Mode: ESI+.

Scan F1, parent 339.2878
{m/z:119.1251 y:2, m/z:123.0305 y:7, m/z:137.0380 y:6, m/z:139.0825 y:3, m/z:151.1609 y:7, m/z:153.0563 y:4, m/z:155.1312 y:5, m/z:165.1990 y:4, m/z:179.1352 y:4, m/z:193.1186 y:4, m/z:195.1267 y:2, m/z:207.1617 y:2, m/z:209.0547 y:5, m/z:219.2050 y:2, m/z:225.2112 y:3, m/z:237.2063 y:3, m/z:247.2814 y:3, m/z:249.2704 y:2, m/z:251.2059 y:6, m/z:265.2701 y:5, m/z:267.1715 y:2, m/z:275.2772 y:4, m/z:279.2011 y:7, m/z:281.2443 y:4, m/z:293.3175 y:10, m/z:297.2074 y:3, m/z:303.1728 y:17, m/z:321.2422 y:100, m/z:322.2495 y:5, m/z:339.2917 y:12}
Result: Ion formula C19H40NaO3+; adduct and structure open. This ion alone may not settle the call. Much of the strong signal is not assigned to this ion. tR 11.2 min.

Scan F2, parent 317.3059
{m/z:97.1014 y:3, m/z:97.1152 y:2, m/z:107.0706 y:100 ann:C4H11O3+, m/z:111.1176 y:2, m/z:120.0390 y:3, m/z:121.0006 y:2, m/z:128.0791 y:3, m/z:138.1613 y:2, m/z:178.9848 y:2, m/z:199.0638 y:3, m/z:208.7968 y:3, m/z:285.2977 y:5}
Result: Ion formula probably C19H41O3+. This scan alone may not settle the call. tR 11.3 min.

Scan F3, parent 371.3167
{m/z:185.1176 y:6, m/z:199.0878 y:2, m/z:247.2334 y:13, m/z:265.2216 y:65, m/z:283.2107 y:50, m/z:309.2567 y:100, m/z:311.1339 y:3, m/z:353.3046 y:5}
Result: Ion formula C22H43O4+; adduct and structure open. This scan alone may not settle the call. Much of the strong signal is not assigned to this ion. tR 11.1 min.

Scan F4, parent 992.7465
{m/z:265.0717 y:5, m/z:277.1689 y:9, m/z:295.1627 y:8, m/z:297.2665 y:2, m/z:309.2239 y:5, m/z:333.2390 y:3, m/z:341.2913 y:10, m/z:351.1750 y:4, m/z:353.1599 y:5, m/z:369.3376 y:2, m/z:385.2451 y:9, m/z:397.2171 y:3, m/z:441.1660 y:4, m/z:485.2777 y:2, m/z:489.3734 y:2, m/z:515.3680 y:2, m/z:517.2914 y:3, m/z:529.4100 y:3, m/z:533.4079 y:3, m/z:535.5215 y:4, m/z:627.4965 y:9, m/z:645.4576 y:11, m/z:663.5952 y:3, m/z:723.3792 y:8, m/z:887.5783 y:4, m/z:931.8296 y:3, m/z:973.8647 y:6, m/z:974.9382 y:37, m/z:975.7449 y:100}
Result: Ion formula probably C50H106NO17+. This scan alone may not settle the call. tR 11.3 min.

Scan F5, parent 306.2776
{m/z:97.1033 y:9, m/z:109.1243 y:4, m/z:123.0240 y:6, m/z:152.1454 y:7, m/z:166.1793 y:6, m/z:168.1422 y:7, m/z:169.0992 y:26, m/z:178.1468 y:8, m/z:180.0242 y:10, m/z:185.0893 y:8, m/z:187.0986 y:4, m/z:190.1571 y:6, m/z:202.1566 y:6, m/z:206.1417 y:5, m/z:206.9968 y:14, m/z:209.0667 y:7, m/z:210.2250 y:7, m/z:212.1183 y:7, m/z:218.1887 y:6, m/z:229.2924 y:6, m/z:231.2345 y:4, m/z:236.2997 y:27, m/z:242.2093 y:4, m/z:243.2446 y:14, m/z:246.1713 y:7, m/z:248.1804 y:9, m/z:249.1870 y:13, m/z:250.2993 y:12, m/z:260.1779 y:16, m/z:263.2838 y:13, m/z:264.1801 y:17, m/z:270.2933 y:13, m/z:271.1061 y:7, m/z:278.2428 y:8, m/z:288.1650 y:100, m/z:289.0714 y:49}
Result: Ion formula C18H37NNaO+; adduct and structure open. This ion alone may not settle the call. Much of the strong signal is not assigned to this ion. tR 11.2 min.

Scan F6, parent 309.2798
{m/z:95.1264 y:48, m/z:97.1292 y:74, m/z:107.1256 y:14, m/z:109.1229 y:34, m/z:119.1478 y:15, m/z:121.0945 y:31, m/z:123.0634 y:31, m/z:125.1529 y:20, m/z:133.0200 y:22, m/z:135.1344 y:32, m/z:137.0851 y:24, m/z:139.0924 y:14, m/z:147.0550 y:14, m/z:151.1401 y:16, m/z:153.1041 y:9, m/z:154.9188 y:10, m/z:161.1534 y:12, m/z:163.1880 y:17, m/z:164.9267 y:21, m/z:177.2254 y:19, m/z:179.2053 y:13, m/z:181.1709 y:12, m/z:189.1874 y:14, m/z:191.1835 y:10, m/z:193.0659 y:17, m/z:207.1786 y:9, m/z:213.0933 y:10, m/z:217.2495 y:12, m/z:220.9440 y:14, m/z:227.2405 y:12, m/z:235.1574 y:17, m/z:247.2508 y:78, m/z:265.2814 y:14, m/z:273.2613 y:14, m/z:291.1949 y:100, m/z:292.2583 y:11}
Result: Ion formula probably C20H37O2+. Much of the strong signal is not assigned to this ion. tR 11.3 min.

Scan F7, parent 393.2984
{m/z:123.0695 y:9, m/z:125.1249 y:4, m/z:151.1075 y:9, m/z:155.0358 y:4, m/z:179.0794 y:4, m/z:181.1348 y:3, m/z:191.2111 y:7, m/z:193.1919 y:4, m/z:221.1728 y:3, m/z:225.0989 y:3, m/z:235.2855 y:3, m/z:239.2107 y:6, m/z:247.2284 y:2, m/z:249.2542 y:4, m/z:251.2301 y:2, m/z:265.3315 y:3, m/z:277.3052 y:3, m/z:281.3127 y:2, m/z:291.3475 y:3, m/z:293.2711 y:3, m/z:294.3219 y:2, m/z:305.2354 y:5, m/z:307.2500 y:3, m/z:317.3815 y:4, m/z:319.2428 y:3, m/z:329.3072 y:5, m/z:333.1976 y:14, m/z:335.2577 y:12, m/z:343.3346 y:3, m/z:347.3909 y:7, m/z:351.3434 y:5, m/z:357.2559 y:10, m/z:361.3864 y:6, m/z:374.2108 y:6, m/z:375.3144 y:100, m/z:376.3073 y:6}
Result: Ion formula C22H42NaO4+; adduct and structure open. This ion alone may not settle the call. Much of the strong signal is not assigned to this ion. tR 11.2 min.

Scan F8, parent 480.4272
{m/z:95.0855 y:5 ann:C7H11+, m/z:97.0647 y:4, m/z:97.1014 y:10 ann:C7H13+, m/z:99.1169 y:4 ann:C7H15+, m/z:109.1012 y:5 ann:C8H13+, m/z:111.1171 y:9 ann:C8H15+, m/z:113.1328 y:3, m/z:117.0910 y:3, m/z:123.0808 y:3, m/z:123.1170 y:7 ann:C9H15+, m/z:125.1326 y:5 ann:C9H17+, m/z:133.0864 y:100, m/z:151.0965 y:9 ann:C6H15O4+, m/z:151.1486 y:3, m/z:155.1790 y:2, m/z:177.1128 y:22, m/z:191.1800 y:2, m/z:195.1227 y:5 ann:C8H19O5+, m/z:239.1498 y:29 ann:C10H23O6+, m/z:308.3323 y:5, m/z:326.3404 y:3, m/z:462.3346 y:2, m/z:462.4318 y:3, m/z:463.4055 y:7}
Result: Tentatively 2-[2-[2-[2-(2-hexadecoxyethoxy)ethoxy]ethoxy]ethoxy]ethanol, CCCCCCCCCCCCCCCCOCCOCCOCCOCCOCCO or a related isomer (C26H54O6, [M+NH4]+). tR 11.3 min.
Possible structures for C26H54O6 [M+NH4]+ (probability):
  2-[2-[2-[2-(2-hexadecoxyethoxy)ethoxy]ethoxy]ethoxy]ethanol, CCCCCCCCCCCCCCCCOCCOCCOCCOCCOCCO 0.50
  none of these 0.50

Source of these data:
Sample origin: Homo sapiens
Instrument: LTQ Orbitrap Velos
Preparation in this study: Bligh-Dyer chloroform/methanol/water extraction with internal standards; reverse-phase CSH C18 LC-MS/MS on Velos Orbitrap, positive mode, 34 min gradient.
Strain: HEK293T-ACE2
Material: cells
Treatment: mock infection
Time: 24 h
Data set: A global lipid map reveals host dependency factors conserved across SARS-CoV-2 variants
